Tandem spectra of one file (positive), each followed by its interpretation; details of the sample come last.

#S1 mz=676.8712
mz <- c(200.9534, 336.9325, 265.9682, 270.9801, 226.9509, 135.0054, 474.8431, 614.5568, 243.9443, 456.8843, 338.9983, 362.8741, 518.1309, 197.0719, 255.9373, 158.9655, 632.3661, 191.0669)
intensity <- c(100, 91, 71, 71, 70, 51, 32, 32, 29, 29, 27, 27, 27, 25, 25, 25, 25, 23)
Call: Likely inorganic or metal-containing ion. (p = 0.65). Elutes at 648 s.

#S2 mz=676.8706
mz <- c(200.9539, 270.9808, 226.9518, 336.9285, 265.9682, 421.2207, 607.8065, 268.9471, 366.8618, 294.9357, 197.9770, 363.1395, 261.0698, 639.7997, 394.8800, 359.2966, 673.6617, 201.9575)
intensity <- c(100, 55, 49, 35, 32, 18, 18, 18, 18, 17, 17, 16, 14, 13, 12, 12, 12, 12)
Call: Likely inorganic or metal-containing ion. (p = 0.65). Elutes at 650 s.

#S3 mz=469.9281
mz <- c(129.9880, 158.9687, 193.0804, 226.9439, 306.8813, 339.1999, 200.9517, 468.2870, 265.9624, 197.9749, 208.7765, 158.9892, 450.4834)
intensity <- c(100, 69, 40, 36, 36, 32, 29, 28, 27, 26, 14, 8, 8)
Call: Likely inorganic or metal-containing ion. (p = 0.65). Elutes at 650 s.

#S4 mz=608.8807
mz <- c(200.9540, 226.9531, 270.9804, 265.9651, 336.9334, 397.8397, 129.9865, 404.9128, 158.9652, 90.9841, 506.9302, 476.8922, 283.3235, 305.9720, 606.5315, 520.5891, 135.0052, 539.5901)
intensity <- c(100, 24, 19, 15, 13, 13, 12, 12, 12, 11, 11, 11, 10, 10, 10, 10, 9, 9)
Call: Likely inorganic or metal-containing ion. (p = 0.65). Elutes at 653 s.

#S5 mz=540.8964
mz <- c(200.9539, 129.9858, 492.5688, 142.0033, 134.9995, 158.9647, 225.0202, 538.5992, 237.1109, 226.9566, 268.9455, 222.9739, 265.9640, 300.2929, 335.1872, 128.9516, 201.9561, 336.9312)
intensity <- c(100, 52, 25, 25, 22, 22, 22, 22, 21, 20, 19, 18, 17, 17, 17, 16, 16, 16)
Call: Likely inorganic or metal-containing ion. (p = 0.65). Elutes at 653 s.

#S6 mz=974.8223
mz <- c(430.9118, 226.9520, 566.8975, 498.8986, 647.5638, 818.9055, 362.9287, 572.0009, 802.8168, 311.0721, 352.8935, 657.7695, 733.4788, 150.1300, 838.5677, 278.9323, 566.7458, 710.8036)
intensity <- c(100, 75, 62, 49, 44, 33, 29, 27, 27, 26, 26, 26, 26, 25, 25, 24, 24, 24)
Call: Best ion formula, uncertain: C63H108NO6+. Some main peaks are unassigned, so the spectrum may be mixed. Elutes at 653 s.

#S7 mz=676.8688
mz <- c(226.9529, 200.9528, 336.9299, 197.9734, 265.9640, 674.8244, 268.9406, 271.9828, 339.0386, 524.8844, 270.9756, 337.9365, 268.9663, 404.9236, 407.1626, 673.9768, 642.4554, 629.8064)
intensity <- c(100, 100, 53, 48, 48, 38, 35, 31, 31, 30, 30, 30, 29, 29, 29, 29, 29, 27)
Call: Likely inorganic or metal-containing ion. (p = 0.65). Elutes at 656 s.

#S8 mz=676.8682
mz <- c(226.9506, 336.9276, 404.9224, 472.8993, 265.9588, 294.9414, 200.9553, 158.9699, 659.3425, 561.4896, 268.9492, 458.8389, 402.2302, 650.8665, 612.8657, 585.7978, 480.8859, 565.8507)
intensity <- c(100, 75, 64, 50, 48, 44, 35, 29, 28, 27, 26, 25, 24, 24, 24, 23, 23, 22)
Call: Likely inorganic or metal-containing ion. (p = 0.65). Elutes at 658 s.

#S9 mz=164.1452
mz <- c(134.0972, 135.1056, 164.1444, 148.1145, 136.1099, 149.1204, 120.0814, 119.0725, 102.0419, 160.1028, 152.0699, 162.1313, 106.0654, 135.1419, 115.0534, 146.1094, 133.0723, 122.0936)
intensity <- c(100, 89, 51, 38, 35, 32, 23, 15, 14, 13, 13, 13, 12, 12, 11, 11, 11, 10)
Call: Ion C11H18N+, likely [M+H]+ of C11H17N; structure open. Likely class: Pyridines and derivatives. A better scan would help confirm this. (p = 0.93). Elutes at 661 s.
Peak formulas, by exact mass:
- 106.0654 = C7H8N+ loss of C4H10
- 120.0814 = C8H10N+ loss of C3H8
- 134.0972 = C9H12N+ loss of C2H6
- 135.1056 = C9H13N+•
- 146.1094 = C11H14+•
- 149.1204 = C10H15N+•
- 164.1444 = precursor

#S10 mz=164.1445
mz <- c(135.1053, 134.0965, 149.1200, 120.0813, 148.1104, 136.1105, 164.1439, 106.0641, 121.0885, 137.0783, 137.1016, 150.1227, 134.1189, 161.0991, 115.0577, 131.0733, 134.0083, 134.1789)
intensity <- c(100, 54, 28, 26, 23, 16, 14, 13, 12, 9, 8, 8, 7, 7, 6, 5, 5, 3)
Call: Ion C11H18N+, likely [M+H]+ of C11H17N; structure open. A better scan would help confirm this. (p = 0.91). Elutes at 662 s.
Peak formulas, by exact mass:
- 120.0813 = C8H10N+ loss of C3H8
- 121.0885 = C8H11N+•
- 134.0965 = C9H12N+ loss of C2H6
- 135.1053 = C9H13N+•
- 149.1200 = C10H15N+•
- 164.1439 = precursor

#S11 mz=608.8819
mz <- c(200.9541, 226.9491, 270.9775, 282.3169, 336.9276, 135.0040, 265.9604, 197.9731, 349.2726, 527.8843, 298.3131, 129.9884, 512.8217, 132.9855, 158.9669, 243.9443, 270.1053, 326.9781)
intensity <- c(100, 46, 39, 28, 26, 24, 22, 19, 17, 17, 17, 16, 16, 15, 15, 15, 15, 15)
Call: Likely inorganic or metal-containing ion. (p = 0.65). Elutes at 663 s.

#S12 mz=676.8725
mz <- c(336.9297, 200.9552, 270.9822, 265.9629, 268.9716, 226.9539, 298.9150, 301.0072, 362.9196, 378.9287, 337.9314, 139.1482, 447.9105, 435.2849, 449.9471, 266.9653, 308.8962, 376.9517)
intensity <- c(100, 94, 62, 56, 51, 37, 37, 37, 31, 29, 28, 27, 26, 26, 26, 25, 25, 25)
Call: Likely inorganic or metal-containing ion. (p = 0.65). Elutes at 665 s.

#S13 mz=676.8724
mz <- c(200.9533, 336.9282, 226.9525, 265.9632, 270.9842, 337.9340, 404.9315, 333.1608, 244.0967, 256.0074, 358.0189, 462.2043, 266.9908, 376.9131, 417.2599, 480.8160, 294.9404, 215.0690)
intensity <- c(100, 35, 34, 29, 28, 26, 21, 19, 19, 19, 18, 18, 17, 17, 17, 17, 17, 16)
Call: Likely inorganic or metal-containing ion. (p = 0.65). Elutes at 667 s.

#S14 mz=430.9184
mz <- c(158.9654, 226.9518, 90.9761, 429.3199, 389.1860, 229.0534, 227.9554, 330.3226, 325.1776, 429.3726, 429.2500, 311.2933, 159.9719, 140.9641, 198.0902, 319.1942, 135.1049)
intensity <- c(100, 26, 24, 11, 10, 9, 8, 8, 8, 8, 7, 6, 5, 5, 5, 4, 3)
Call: Likely inorganic or metal-containing ion. (p = 0.80). Elutes at 669 s.

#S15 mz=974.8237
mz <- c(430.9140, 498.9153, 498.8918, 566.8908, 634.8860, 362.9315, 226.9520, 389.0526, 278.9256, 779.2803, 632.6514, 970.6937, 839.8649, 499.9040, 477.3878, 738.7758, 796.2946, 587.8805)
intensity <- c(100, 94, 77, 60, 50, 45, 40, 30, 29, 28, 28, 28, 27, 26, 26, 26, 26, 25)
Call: Best ion formula, uncertain: C63H108NO6+. Some main peaks are unassigned, so the spectrum may be mixed. Elutes at 670 s.

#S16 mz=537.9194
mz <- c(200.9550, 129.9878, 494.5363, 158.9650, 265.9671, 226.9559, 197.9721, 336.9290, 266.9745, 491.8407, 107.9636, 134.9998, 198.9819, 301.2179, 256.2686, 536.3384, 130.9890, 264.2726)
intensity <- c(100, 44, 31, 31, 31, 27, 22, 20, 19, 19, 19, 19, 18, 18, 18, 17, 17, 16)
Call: Likely inorganic or metal-containing ion. (p = 0.65). Elutes at 670 s.

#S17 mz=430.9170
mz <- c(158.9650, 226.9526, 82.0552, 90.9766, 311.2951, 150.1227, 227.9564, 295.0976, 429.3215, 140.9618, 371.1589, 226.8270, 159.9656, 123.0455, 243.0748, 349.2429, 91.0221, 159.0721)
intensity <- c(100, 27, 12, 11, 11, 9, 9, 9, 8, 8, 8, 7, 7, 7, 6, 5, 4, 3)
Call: Likely inorganic or metal-containing ion. (p = 0.80). Elutes at 671 s.

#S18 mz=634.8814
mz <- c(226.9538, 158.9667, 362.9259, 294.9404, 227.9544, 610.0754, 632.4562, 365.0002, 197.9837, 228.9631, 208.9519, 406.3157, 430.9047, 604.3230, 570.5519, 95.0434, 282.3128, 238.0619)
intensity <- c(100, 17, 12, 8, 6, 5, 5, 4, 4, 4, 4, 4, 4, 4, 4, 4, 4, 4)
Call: Likely inorganic or metal-containing ion. (p = 0.65). Elutes at 671 s.

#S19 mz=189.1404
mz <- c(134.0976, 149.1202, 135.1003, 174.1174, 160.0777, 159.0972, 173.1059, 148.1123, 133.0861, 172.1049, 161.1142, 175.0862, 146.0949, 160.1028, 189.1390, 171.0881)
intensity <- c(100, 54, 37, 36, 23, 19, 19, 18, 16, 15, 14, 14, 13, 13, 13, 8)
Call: Composition C12H17N2+; not identified further. A better scan would help confirm this. Elutes at 672 s.

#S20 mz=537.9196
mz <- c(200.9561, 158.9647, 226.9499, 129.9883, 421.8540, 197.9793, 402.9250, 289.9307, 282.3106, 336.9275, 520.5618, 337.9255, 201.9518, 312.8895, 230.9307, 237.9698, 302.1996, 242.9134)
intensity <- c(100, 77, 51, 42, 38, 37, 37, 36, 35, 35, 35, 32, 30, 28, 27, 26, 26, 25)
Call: Likely inorganic or metal-containing ion. (p = 0.65). Elutes at 680 s.

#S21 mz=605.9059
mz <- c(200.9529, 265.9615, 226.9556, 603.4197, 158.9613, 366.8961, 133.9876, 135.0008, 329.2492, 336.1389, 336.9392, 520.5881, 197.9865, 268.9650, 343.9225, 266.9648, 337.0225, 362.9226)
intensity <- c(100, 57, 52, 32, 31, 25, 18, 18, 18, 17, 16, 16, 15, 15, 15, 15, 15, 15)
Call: Likely inorganic or metal-containing ion. (p = 0.65). Elutes at 684 s.

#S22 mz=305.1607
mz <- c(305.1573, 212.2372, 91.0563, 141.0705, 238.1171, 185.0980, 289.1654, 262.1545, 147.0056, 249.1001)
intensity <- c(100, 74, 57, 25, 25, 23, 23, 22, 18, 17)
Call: Neutral losses: HNCO to 262.1545. Elutes at 685 s.

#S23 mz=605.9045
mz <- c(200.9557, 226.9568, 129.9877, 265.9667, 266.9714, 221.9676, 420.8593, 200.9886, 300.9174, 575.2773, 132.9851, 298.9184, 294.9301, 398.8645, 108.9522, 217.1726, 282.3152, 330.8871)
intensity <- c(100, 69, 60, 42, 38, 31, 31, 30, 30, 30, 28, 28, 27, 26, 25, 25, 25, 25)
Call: Likely inorganic or metal-containing ion. (p = 0.65). Elutes at 685 s.

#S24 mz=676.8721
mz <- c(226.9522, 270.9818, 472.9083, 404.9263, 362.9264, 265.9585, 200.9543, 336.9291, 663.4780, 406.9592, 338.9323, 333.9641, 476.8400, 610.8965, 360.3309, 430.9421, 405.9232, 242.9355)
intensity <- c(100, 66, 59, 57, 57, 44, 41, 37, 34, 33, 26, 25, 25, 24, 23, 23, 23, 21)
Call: Likely inorganic or metal-containing ion. (p = 0.65). Elutes at 686 s.

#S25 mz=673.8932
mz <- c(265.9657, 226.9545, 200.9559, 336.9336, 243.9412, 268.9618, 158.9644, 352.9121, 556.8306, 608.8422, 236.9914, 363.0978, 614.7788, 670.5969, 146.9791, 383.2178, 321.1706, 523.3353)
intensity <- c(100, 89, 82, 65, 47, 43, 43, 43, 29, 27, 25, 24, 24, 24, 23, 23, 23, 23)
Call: Likely inorganic or metal-containing ion. (p = 0.65). Elutes at 688 s.

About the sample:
Organism or sample type: Homo sapiens
Acquired on: maXis
Preparation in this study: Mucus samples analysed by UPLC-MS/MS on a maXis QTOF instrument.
Study design: Mucus samples from cystic fibrosis patients (paired lung and sinus), non-CF sinusitis patients and healthy controls were profiled by LC-MS/MS. The design allows comparing sample site (lung vs sinus) within patients.
Material: lung mucus (sputum)
Dataset: CF sinusitis samples
